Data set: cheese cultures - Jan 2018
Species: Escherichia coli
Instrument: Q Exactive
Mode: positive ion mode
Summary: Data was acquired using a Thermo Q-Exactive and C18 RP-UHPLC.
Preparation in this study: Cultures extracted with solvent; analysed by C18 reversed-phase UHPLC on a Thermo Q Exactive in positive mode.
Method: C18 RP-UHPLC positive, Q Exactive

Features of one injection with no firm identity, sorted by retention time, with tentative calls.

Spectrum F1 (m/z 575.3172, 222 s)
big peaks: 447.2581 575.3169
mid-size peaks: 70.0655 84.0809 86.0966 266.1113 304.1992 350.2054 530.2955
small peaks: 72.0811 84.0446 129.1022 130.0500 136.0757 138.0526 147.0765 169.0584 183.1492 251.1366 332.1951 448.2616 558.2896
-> [M+Na]+ of C26H44N6O7; a weak lead is CC(C)CC(N)C(=O)N1CCCC1C(=O)NC(C(=O)N1CCCC1C(=O)NC(CCC(N)=O)C(=O)O)C(C)C or something close to it.
Peaks:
- m/z 70.0655 C4H8N+
- m/z 72.0811 C4H10N+
- m/z 84.0446 C4H6NO+
- m/z 84.0809 C5H10N+
- m/z 86.0966 C5H12N+
- m/z 129.1022 C6H13N2O+
- m/z 130.0500 C5H8NO3+
- m/z 136.0757 C8H10NO+
- m/z 138.0526 C5H9NNaO2+
- m/z 147.0765 C5H11N2O3+
- m/z 169.0584 C5H10N2NaO3+
- m/z 183.1492 C10H19N2O+
- m/z 251.1366 C11H20N2NaO3+
- m/z 266.1113 C10H17N3NaO4+
- m/z 332.1951 C16H27N3NaO3+
- m/z 350.2054 C16H29N3NaO4+
- m/z 530.2955 C25H41N5NaO6+ loss of CH3NO
- m/z 558.2896 C26H41N5NaO7+ loss of NH3
- m/z 575.3169 precursor
Ranked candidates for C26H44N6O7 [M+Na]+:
- CC(C)CC(N)C(=O)N1CCCC1C(=O)NC(C(=O)N1CCCC1C(=O)NC(CCC(N)=O)C(=O)O)C(C)C: 30%
- CCC(C)C(N)C(=O)N1CCCC1C(=O)NC(C(=O)N1CCCC1C(=O)NC(CCC(N)=O)C(=O)O)C(C)C (in silico): 5%
- something else: 65%

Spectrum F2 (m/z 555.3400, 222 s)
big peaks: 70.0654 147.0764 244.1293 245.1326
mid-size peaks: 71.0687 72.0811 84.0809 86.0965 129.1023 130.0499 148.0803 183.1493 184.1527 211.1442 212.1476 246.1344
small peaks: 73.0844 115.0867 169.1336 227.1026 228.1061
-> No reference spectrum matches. No confident formula. Low-mass fragments fit 169.1336 C9H17N2O+, 147.0764 C5H11N2O3+, 130.0499 C5H8NO3+, 129.1023 C6H13N2O+, 86.0965 C5H12N+, 84.0809 C5H10N+, 72.0811 C4H10N+, 70.0654 C4H8N+. Possible markers: 70.0654 (proline immonium).

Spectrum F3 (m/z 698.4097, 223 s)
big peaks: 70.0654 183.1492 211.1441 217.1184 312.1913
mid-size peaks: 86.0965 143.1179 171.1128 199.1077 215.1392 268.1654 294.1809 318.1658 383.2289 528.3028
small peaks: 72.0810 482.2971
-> Ion C32H56N7O10+, likely [M+H]+ of C32H55N7O10; structure open.
Peaks:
- m/z 70.0654 C4H8N+
- m/z 72.0810 C4H10N+
- m/z 86.0965 C5H12N+
- m/z 143.1179 C7H15N2O+
- m/z 171.1128 C8H15N2O2+
- m/z 183.1492 C10H19N2O+
- m/z 199.1077 C9H15N2O3+
- m/z 211.1441 C11H19N2O2+
- m/z 215.1392 C10H19N2O3+
- m/z 217.1184 C9H17N2O4+
- m/z 268.1654 C13H22N3O3+
- m/z 294.1809 C15H24N3O3+
- m/z 312.1913 C15H26N3O4+
- m/z 318.1658 C13H24N3O6+
- m/z 528.3028 C24H42N5O8+

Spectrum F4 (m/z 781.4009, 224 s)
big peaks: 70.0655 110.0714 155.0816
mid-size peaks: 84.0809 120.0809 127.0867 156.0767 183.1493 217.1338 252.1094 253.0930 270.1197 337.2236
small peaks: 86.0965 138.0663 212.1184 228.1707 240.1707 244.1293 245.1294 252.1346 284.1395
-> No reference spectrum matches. No confident formula. Low-mass fragments fit 156.0767 C6H10N3O2+, 155.0816 C7H11N2O2+, 138.0663 C6H8N3O+, 127.0867 C6H11N2O+, 120.0809 C8H10N+, 110.0714 C5H8N3+, 86.0965 C5H12N+, 84.0809 C5H10N+, 70.0655 C4H8N+. Possible markers: 120.0809 (phenylalanine immonium), 110.0714 (histidine immonium), 70.0655 (proline immonium).

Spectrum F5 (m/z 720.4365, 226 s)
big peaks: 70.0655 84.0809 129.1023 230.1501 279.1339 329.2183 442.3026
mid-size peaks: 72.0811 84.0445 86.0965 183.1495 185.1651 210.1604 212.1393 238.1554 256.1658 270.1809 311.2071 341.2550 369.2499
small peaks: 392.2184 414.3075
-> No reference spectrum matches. No confident formula. Low-mass fragments fit 129.1023 C6H13N2O+, 86.0965 C5H12N+, 84.0809 C5H10N+, 84.0445 C4H6NO+, 72.0811 C4H10N+, 70.0655 C4H8N+. Possible markers: 86.0965 (leucine or isoleucine immonium), 84.0809 (lysine or pipecolate immonium), 70.0655 (proline immonium).

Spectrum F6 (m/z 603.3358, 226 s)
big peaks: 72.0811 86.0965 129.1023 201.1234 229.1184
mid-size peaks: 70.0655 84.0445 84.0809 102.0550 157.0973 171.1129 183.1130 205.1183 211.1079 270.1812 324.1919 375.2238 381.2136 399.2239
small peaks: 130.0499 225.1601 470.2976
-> Tentative composition C26H47N6O10+. Another ion of the same compound would help confirm this.
Peaks:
- m/z 70.0655 C4H8N+
- m/z 72.0811 C4H10N+
- m/z 84.0445 C4H6NO+
- m/z 84.0809 C5H10N+
- m/z 86.0965 C5H12N+
- m/z 102.0550 C4H8NO2+
- m/z 129.1023 C6H13N2O+
- m/z 130.0499 C5H8NO3+
- m/z 157.0973 C7H13N2O2+
- m/z 171.1129 C8H15N2O2+
- m/z 183.1130 C9H15N2O2+
- m/z 201.1234 C9H17N2O3+
- m/z 205.1183 C8H17N2O4+
- m/z 211.1079 C10H15N2O3+
- m/z 225.1601 C12H21N2O2+
- m/z 229.1184 C10H17N2O4+
- m/z 270.1812 C13H24N3O3+
- m/z 324.1919 C16H26N3O4+
- m/z 375.2238 C16H31N4O6+

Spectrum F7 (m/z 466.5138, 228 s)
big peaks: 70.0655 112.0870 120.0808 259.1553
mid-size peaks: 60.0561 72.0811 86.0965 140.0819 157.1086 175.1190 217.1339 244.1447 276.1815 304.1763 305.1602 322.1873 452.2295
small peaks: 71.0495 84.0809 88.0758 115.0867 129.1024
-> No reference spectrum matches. No confident formula. Low-mass fragments fit 157.1086 C6H13N4O+, 140.0819 C6H10N3O+, 129.1024 C6H13N2O+, 120.0808 C8H10N+, 115.0867 C5H11N2O+, 112.0870 C5H10N3+, 88.0758 C4H10NO+, 86.0965 C5H12N+, 84.0809 C5H10N+, 72.0811 C4H10N+, 71.0495 C4H7O+, 70.0655 C4H8N+. Possible markers: 120.0808 (phenylalanine immonium), 70.0655 (proline immonium).

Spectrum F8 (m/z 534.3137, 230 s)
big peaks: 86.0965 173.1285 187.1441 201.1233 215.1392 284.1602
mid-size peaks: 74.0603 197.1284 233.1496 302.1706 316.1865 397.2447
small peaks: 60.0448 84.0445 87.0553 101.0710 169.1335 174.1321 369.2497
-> Tentative composition C23H44N5O9+.
Peaks:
- m/z 60.0448 C2H6NO+
- m/z 74.0603 C3H8NO+
- m/z 84.0445 C4H6NO+
- m/z 86.0965 C5H12N+
- m/z 87.0553 C3H7N2O+
- m/z 101.0710 C4H9N2O+
- m/z 169.1335 C9H17N2O+
- m/z 173.1285 C8H17N2O2+
- m/z 187.1441 C9H19N2O2+
- m/z 197.1284 C10H17N2O2+
- m/z 201.1233 C9H17N2O3+
- m/z 215.1392 C10H19N2O3+
- m/z 233.1496 C10H21N2O4+
- m/z 284.1602 C13H22N3O4+
- m/z 302.1706 C13H24N3O5+
- m/z 316.1865 C14H26N3O5+

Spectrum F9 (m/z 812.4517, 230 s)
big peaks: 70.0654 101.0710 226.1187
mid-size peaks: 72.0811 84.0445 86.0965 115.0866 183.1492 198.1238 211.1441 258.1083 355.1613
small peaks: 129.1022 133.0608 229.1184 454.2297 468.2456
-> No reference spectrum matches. No confident formula. Low-mass fragments fit 115.0866 C5H11N2O+, 101.0710 C4H9N2O+, 86.0965 C5H12N+, 84.0445 C4H6NO+, 72.0811 C4H10N+, 70.0654 C4H8N+. Possible markers: 86.0965 (leucine or isoleucine immonium), 84.0445 (glutamate or glutamine fragment), 70.0654 (proline immonium).

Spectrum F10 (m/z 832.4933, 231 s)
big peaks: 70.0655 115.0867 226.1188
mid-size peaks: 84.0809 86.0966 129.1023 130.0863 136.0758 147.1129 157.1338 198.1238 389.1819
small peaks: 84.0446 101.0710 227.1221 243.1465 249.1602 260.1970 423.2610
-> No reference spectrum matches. No confident formula. Low-mass fragments fit 157.1338 C8H17N2O+, 147.1129 C6H15N2O2+, 136.0758 C8H10NO+, 130.0863 C6H12NO2+, 129.1023 C6H13N2O+, 115.0867 C5H11N2O+, 101.0710 C4H9N2O+, 86.0966 C5H12N+, 84.0809 C5H10N+, 84.0446 C4H6NO+, 70.0655 C4H8N+. Possible markers: 86.0966 (leucine or isoleucine immonium), 84.0809 (lysine or pipecolate immonium), 70.0655 (proline immonium).

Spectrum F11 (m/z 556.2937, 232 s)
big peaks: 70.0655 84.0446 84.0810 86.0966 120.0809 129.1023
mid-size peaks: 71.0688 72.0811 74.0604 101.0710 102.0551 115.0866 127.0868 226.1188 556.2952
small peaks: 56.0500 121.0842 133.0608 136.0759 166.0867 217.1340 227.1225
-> Tentative composition C23H43N5NaO9+. Another ion of the same compound would help confirm this.
Peaks:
- m/z 56.0500 C3H6N+
- m/z 70.0655 C4H8N+
- m/z 72.0811 C4H10N+
- m/z 74.0604 C3H8NO+
- m/z 84.0446 C4H6NO+
- m/z 84.0810 C5H10N+
- m/z 86.0966 C5H12N+
- m/z 101.0710 C4H9N2O+
- m/z 102.0551 C4H8NO2+
- m/z 115.0866 C5H11N2O+
- m/z 120.0809 C8H10N+
- m/z 127.0868 C6H11N2O+
- m/z 129.1023 C6H13N2O+
- m/z 133.0608 C4H9N2O3+
- m/z 136.0759 C8H10NO+
- m/z 166.0867 C9H12NO2+
- m/z 217.1340 C13H17N2O+
- m/z 226.1188 C10H16N3O3+
- m/z 556.2952 precursor

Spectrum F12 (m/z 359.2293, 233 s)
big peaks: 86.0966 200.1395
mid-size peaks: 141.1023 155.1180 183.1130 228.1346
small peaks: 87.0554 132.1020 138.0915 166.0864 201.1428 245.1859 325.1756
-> [M+H]+ of C16H30N4O5; a weak lead is Asn-Leu-Ile, CCC(C)C(NC(=O)C(CC(C)C)NC(=O)C(N)CC(N)=O)C(=O)O or something close to it. Class: Polypeptides.
Peaks:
- m/z 86.0966 C5H12N+
- m/z 87.0554 C3H7N2O+
- m/z 132.1020 C6H14NO2+
- m/z 138.0915 C8H12NO+
- m/z 141.1023 C7H13N2O+
- m/z 155.1180 C8H15N2O+
- m/z 166.0864 C9H12NO2+
- m/z 183.1130 C9H15N2O2+
- m/z 200.1395 C9H18N3O2+
- m/z 228.1346 C10H18N3O3+
- m/z 245.1859 C12H25N2O3+

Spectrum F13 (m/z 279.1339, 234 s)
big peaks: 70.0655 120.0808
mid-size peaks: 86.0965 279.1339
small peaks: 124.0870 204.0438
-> [M+H]+ of C14H18N2O4; probably prolyltyrosine, O=C(O)C(Cc1ccc(O)cc1)NC(=O)C1CCCN1 or a near isomer. Class: Carboxylic acids and derivatives.
Peaks:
- m/z 70.0655 C4H8N+
- m/z 86.0965 C5H12N+
- m/z 120.0808 C8H10N+
- m/z 279.1339 precursor
Ranked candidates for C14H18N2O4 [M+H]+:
- prolyltyrosine, O=C(O)C(Cc1ccc(O)cc1)NC(=O)C1CCCN1: 71%
- something else: 29%

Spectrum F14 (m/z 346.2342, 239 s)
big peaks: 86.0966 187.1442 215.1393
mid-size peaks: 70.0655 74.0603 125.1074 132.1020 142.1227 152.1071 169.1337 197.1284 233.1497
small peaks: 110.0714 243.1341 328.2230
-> [M+H]+ of C16H31N3O5; a weak lead is Thr-Leu-Ile, CCC(C)C(NC(=O)C(CC(C)C)NC(=O)C(N)C(C)O)C(=O)O or something close to it. Class: Polypeptides.
Peaks:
- m/z 70.0655 C4H8N+
- m/z 74.0603 C3H8NO+
- m/z 86.0966 C5H12N+
- m/z 110.0714 C5H8N3+
- m/z 125.1074 C7H13N2+
- m/z 132.1020 C6H14NO2+
- m/z 142.1227 C8H16NO+
- m/z 152.1071 C9H14NO+
- m/z 169.1337 C9H17N2O+
- m/z 187.1442 C9H19N2O2+
- m/z 197.1284 C10H17N2O2+
- m/z 215.1393 C10H19N2O3+
- m/z 233.1497 C10H21N2O4+
- m/z 243.1341 C11H19N2O4+
- m/z 328.2230 C16H30N3O4+ loss of H2O
Ranked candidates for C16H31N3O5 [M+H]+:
- Thr-Ile-Ile, CCC(C)C(NC(=O)C(NC(=O)C(N)C(C)O)C(C)CC)C(=O)O: 13%
- Thr-Ile-Leu, CCC(C)C(NC(=O)C(N)C(C)O)C(=O)NC(CC(C)C)C(=O)O: 7%
- Thr-Leu-Ile, CCC(C)C(NC(=O)C(CC(C)C)NC(=O)C(N)C(C)O)C(=O)O: 5%
- something else: 75%

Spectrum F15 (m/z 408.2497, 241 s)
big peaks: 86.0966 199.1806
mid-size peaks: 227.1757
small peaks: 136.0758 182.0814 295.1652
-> [M+H]+ of C21H33N3O5; a weak lead is Ile-Ile-Tyr, CCC(C)C(N)C(=O)NC(C(=O)NC(Cc1ccc(O)cc1)C(=O)O)C(C)CC or something close to it. Class: Polypeptides.
Peaks:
- m/z 86.0966 C5H12N+
- m/z 136.0758 C8H10NO+
- m/z 182.0814 C9H12NO3+
- m/z 199.1806 C11H23N2O+
- m/z 227.1757 C12H23N2O2+
- m/z 295.1652 C15H23N2O4+
Ranked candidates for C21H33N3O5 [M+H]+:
- Ile-Ile-Tyr, CCC(C)C(N)C(=O)NC(C(=O)NC(Cc1ccc(O)cc1)C(=O)O)C(C)CC: 14%
- Ile-Leu-Tyr, CCC(C)C(N)C(=O)NC(CC(C)C)C(=O)NC(Cc1ccc(O)cc1)C(=O)O: 8%
- Leu-Leu-Tyr, CC(C)CC(N)C(=O)NC(CC(C)C)C(=O)NC(Cc1ccc(O)cc1)C(=O)O: 6%
- Leu-Ile-Tyr, CCC(C)C(NC(=O)C(N)CC(C)C)C(=O)NC(Cc1ccc(O)cc1)C(=O)O: 6%
- something else: 66%
